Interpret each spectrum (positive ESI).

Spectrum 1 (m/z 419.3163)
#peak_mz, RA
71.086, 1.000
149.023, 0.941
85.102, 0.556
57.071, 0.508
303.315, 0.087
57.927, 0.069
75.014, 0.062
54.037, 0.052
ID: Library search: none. Formula: undetermined. Small ions: 149.023 C8H5O3+, 85.102 C6H13+. Often a marker: 149.023 (phthalate); isomers are possible. RT 3.2 min.

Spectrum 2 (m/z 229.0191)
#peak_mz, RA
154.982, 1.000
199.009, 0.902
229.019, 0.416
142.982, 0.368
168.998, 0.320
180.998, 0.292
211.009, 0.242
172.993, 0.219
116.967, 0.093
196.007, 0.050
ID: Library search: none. Formula: undetermined. Losses from the precursor: H2O to 211.009, CH2O to 199.009, C2H4O2 to 168.998. RT 3.3 min.

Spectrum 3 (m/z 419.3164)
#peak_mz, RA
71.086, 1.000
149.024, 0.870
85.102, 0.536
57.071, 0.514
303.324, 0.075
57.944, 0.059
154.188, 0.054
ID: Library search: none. Formula: undetermined. Small ions: 149.024 C8H5O3+, 85.102 C6H13+. Often a marker: 149.024 (phthalate); isomers are possible. RT 3.4 min.

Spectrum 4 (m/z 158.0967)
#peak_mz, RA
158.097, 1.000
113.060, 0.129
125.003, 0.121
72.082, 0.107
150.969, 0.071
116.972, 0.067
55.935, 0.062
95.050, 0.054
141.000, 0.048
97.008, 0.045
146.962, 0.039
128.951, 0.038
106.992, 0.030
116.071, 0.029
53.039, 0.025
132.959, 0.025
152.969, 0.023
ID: Ion formula probably C11H12N+. Possibly formed in the source. RT 3.2 min.

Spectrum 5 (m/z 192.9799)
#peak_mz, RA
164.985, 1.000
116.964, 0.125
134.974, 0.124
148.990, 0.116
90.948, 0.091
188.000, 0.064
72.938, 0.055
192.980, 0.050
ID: Reads as inorganic or metal-containing ion. Estimated probability 0.80. RT 3.2 min.

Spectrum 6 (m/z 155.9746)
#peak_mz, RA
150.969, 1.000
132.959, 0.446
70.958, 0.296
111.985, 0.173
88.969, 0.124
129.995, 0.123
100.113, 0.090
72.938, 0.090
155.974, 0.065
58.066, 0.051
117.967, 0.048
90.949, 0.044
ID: Reads as inorganic or metal-containing ion. Estimated probability 0.80. RT 3.3 min.

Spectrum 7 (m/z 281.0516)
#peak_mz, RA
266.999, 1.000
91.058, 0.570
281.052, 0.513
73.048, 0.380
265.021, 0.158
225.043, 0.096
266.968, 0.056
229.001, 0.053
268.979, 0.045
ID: Reads as siloxane background ion. Estimated probability 0.95. RT 3.2 min.

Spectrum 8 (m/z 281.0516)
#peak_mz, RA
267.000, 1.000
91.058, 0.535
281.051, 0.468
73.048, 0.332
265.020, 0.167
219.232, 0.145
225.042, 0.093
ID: Reads as siloxane background ion. Estimated probability 0.95. RT 3.1 min.

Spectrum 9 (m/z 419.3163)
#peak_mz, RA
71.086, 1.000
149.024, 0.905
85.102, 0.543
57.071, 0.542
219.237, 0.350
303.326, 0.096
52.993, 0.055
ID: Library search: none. Candidate ion formulas, none certain: C26H43O4+ (59% of fragment height). The first would be C26H42O4 as [M+H]+. Under C26H43O4+: fragment formulas: 149.024 C8H5O3+, 85.102 C6H13+, 71.086 C5H11+, 57.071 C4H9+. RT 3.3 min.

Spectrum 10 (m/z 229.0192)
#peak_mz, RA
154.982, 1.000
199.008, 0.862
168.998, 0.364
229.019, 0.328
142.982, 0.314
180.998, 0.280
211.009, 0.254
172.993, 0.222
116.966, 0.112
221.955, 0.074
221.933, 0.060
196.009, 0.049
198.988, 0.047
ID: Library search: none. Formula: undetermined. Losses from the precursor: H2O to 211.009, CH2O to 199.008, C2H4O2 to 168.998. RT 3.3 min.

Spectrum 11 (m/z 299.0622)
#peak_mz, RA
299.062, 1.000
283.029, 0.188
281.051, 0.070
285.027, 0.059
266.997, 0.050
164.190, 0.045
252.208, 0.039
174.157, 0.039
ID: Reads as metal adduct ion. Estimated probability 0.52. RT 3.2 min.

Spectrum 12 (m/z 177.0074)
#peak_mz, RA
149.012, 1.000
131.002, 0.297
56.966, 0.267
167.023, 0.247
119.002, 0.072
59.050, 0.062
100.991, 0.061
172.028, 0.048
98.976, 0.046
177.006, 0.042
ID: Likely calcium adduct ion: CaC4H9O5+. Estimated probability 0.97. RT 3.3 min.

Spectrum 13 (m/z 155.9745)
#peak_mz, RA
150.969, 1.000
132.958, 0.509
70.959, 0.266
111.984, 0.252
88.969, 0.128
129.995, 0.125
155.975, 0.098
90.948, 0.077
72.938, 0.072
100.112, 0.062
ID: Reads as inorganic or metal-containing ion. Estimated probability 0.80. RT 3.1 min.

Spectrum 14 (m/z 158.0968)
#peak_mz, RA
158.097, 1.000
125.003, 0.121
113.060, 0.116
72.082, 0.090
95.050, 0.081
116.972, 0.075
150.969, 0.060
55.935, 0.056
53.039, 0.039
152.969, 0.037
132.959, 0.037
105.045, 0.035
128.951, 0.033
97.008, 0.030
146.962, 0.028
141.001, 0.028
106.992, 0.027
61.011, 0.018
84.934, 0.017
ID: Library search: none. Formula: undetermined. RT 3.4 min.

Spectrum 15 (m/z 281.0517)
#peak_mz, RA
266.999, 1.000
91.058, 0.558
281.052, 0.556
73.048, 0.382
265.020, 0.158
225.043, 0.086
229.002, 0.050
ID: Reads as siloxane background ion. Estimated probability 0.95. RT 3.3 min.

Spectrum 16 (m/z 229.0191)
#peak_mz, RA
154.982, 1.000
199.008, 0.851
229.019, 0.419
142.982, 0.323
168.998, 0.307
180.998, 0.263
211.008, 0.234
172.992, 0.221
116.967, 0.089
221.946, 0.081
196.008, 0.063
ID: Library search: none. Formula: undetermined. Losses from the precursor: H2O to 211.008, CH2O to 199.008, C2H4O2 to 168.998. RT 3.2 min.

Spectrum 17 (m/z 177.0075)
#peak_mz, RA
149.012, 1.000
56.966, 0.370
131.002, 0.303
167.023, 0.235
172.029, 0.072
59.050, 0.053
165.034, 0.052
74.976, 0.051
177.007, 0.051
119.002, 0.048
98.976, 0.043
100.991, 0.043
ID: Likely calcium adduct ion: CaC4H9O5+. Estimated probability 0.97. RT 3.2 min.

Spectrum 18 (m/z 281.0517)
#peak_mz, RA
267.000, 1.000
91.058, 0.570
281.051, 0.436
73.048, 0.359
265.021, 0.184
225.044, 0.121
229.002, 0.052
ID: Reads as siloxane background ion. Estimated probability 0.95. RT 3.4 min.

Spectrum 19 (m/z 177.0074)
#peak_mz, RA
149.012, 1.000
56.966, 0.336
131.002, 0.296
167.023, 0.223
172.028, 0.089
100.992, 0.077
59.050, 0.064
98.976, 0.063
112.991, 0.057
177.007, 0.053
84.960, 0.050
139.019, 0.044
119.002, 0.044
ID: Likely calcium adduct ion: CaC4H9O5+. Estimated probability 0.97. RT 3.1 min.

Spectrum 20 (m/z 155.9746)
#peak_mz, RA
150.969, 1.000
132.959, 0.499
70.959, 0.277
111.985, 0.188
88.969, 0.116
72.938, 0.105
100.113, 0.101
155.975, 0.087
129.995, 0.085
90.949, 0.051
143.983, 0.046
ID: Reads as inorganic or metal-containing ion. Estimated probability 0.80. RT 3.2 min.

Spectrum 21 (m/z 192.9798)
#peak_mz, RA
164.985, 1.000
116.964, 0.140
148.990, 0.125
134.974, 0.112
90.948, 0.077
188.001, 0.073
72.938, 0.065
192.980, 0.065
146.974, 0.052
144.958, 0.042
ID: Reads as inorganic or metal-containing ion. Estimated probability 0.80. RT 3.1 min.

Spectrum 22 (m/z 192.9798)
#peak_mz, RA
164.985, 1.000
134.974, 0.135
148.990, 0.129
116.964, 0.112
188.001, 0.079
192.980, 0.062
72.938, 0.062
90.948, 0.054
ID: Reads as inorganic or metal-containing ion. Estimated probability 0.80. RT 3.3 min.

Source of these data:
Acquired on: Q Exactive HF
This injection: run type: blank
Study: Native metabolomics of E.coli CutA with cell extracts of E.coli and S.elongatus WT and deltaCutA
